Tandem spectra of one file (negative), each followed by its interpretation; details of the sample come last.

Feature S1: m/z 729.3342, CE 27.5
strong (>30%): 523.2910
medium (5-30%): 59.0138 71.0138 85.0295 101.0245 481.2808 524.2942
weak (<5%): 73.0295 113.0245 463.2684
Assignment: Ion C35H53O16-, likely [M-H]- of C35H54O16; structure open.

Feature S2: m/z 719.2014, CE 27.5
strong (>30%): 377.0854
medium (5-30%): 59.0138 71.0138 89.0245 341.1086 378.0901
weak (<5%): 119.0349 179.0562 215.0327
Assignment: Small ions: 89.0245 C3H5O3-, 71.0138 C3H3O2-, 59.0138 C2H3O2-.

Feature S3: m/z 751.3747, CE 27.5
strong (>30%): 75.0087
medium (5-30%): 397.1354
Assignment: Small ions: 75.0087 C2H3O3-. Candidate ion formulas, none certain: C40H55N4O8S- 0.08.

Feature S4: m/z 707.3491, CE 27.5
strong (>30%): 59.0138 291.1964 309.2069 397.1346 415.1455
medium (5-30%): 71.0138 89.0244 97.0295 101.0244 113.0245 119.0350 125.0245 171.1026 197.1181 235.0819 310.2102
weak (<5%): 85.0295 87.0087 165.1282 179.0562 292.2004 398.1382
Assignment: Tentative composition C33H55O16-.

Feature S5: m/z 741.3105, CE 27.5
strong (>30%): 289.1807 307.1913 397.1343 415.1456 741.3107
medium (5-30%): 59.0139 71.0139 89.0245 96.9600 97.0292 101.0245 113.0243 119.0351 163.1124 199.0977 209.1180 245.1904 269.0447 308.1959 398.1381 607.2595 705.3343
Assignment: Precursor loses HCl to 705.3343. Small ions: 119.0351 C4H7O4-, 113.0243 C5H5O3-, 101.0245 C4H5O3-, 89.0245 C3H5O3-, 71.0139 C3H3O2-, 59.0139 C2H3O2-.

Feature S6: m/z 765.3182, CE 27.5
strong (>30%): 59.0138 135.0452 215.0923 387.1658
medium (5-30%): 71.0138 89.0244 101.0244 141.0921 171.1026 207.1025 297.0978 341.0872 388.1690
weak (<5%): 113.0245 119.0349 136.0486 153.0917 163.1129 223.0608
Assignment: Tentative composition C34H53O19-.
Assigned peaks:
  59.0138: C2H3O2-
  71.0138: C3H3O2-
  89.0244: C3H5O3-
  101.0244: C4H5O3-
  113.0245: C5H5O3-
  135.0452: C8H7O2-
  141.0921: C8H13O2-
  171.1026: C9H15O3-
  207.1025: C12H15O3-
  215.0923: C10H15O5-

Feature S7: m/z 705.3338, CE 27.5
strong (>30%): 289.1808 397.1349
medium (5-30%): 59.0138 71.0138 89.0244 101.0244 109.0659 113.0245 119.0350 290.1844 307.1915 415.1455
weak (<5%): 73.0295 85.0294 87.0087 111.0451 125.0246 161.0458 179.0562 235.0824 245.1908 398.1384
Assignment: The ion is C33H53O16-.

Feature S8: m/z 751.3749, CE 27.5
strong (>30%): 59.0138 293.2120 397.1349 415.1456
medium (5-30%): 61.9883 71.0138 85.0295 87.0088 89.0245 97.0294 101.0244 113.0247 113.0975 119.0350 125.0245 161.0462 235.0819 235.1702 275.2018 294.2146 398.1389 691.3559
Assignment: Small ions: 161.0462 C6H9O5-, 125.0245 C6H5O3-, 113.0975 C7H13O-, 113.0247 C5H5O3-, 101.0244 C4H5O3-, 97.0294 C5H5O2-, 89.0245 C3H5O3-, 87.0088 C3H3O3-, 85.0295 C4H5O2-, 71.0138 C3H3O2-, 59.0138 C2H3O2-.

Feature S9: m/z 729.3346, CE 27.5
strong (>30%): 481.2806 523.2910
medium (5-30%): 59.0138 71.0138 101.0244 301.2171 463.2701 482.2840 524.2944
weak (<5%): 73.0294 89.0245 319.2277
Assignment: Ion C35H53O16-, likely [M-H]- of C35H54O16; structure open.

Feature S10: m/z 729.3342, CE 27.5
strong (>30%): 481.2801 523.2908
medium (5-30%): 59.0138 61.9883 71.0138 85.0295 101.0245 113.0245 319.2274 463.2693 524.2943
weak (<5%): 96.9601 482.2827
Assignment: Ion C35H53O16-, likely [M-H]- of C35H54O16; structure open.

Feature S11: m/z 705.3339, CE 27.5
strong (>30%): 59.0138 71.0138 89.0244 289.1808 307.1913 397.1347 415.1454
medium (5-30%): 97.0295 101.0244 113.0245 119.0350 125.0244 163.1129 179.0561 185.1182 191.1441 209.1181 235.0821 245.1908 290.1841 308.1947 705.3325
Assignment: Small ions: 163.1129 C11H15O-, 125.0244 C6H5O3-, 113.0245 C5H5O3-, 101.0244 C4H5O3-, 97.0295 C5H5O2-, 89.0244 C3H5O3-, 71.0138 C3H3O2-, 59.0138 C2H3O2-.

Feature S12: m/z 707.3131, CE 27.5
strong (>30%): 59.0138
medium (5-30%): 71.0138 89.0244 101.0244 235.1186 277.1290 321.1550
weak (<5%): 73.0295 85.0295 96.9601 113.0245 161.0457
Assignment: Tentative composition C32H51O17-.
Assigned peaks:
  59.0138: C2H3O2-
  71.0138: C3H3O2-
  85.0295: C4H5O2-
  89.0244: C3H5O3-
  101.0244: C4H5O3-
  113.0245: C5H5O3-
  161.0457: C6H9O5-
  235.1186: C10H19O6-

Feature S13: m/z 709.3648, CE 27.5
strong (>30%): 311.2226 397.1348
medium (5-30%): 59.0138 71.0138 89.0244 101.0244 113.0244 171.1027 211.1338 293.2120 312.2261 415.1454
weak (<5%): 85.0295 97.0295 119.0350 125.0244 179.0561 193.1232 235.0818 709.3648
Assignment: Tentative composition C33H57O16-.

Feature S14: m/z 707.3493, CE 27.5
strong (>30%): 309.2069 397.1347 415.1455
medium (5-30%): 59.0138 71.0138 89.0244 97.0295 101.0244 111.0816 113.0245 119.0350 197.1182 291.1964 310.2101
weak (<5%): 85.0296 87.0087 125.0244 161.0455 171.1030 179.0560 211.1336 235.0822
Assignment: Tentative composition C33H55O16-.

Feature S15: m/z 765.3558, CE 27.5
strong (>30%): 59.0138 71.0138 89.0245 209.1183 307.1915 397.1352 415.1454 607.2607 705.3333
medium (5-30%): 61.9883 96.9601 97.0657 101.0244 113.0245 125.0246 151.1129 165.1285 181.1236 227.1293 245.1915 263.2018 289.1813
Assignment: Tentative composition C35H57O18-.
Assigned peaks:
  59.0138: C2H3O2-
  71.0138: C3H3O2-
  89.0245: C3H5O3-
  97.0657: C6H9O-
  101.0244: C4H5O3-
  113.0245: C5H5O3-
  125.0246: C6H5O3-
  151.1129: C10H15O-
  165.1285: C11H17O-
  181.1236: C11H17O2-
  209.1183: C12H17O3-
  227.1293: C12H19O4-
  245.1915: C17H25O-
  263.2018: C17H27O2-
  289.1813: C18H25O3-
  307.1915: C18H27O4-
  397.1352: C15H25O12-
  607.2607: C27H43O15- (loss of C8H14O3)

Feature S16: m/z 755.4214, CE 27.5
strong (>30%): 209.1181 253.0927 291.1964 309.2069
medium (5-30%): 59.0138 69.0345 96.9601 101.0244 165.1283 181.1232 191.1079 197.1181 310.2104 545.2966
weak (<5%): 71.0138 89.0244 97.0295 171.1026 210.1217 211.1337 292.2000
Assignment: Small ions: 101.0244 C4H5O3-, 69.0345 C4H5O-, 59.0138 C2H3O2-.

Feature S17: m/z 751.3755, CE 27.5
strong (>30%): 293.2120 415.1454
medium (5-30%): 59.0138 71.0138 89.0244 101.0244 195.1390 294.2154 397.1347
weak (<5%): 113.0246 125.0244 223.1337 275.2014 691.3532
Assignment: Small ions: 101.0244 C4H5O3-, 89.0244 C3H5O3-, 71.0138 C3H3O2-, 59.0138 C2H3O2-.

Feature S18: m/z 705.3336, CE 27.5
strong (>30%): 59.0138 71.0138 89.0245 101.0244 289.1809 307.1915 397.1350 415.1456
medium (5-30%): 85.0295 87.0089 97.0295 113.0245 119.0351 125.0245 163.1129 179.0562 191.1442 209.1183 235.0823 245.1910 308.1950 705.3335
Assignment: Small ions: 163.1129 C11H15O-, 125.0245 C6H5O3-, 113.0245 C5H5O3-, 101.0244 C4H5O3-, 97.0295 C5H5O2-, 89.0245 C3H5O3-, 87.0089 C3H3O3-, 85.0295 C4H5O2-, 71.0138 C3H3O2-, 59.0138 C2H3O2-.

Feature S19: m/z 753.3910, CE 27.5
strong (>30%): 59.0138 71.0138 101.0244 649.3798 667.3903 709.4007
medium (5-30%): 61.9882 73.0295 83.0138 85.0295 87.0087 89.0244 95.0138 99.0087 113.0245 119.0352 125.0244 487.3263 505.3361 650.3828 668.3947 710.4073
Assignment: The ion is C35H61O17-.

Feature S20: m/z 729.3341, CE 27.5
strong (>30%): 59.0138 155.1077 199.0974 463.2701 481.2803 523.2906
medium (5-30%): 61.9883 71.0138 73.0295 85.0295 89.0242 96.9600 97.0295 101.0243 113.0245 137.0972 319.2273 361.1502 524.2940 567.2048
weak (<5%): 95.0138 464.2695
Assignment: The ion is C35H53O16-. Likely class: Prenol lipids.
Assigned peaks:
  59.0138: C2H3O2-
  71.0138: C3H3O2-
  73.0295: C3H5O2-
  85.0295: C4H5O2-
  89.0242: C3H5O3-
  95.0138: C5H3O2-
  97.0295: C5H5O2-
  101.0243: C4H5O3-
  113.0245: C5H5O3-
  137.0972: C9H13O-
  155.1077: C9H15O2-
  199.0974: C10H15O4-
  463.2701: C26H39O7-

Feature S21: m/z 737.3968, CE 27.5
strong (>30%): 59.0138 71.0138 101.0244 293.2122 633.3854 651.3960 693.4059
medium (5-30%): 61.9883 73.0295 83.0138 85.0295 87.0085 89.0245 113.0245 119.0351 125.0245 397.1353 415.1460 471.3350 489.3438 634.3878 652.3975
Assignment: Ion C35H61O16-, likely [M-H]- of C35H62O16; structure open.
Assigned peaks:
  59.0138: C2H3O2-
  71.0138: C3H3O2-
  73.0295: C3H5O2-
  83.0138: C4H3O2-
  85.0295: C4H5O2-
  87.0085: C3H3O3-
  89.0245: C3H5O3-
  101.0244: C4H5O3-
  113.0245: C5H5O3-
  119.0351: C4H7O4-
  125.0245: C6H5O3-
  293.2122: C18H29O3-
  397.1353: C15H25O12-
  415.1460: C15H27O13-
  471.3350: C26H47O7-
  489.3438: C26H49O8-
  633.3854: C32H57O12- (loss of C3H4O4)
  651.3960: C32H59O13- (loss of C3H2O3)

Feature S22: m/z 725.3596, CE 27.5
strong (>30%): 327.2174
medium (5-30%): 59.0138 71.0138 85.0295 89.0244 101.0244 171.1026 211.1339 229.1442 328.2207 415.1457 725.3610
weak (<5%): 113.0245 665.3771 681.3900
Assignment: Tentative composition C33H57O17-.

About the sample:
Study organism: Boehmeria nivea
Instrument: Q Exactive
Dataset: Reference metabolome of Boehmeria nivea, several tissues, redundant spectra removed
